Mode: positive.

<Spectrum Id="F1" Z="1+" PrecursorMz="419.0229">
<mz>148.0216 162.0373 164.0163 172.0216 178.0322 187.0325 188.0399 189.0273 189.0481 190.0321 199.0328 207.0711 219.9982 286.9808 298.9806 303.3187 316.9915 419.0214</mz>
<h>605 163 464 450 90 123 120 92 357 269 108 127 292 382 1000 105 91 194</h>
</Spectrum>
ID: Mass differences fit C5H8O4 to 286.9808. Ranked ion formulas (unconfirmed): C16H17Cl2N2O5S+, score 0.16. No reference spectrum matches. RT 3.2 min.

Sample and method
Organism: Staphylococcus
Mass spectrometer: Q Exactive HF
Study design: Butanol-extracted peptides from bacterial culture supernatants of Staphylococcus were analysed by non-targeted LC-MS/MS. The design includes heterologous expression of an antimicrobial peptide gene cluster and knockouts of individual cluster genes, plus cultures in different media.
Preparation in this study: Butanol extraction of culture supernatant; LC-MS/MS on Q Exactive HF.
Data set: Staphylococcus epidermidis antimicrobial peptides and heterologous BGC knockout
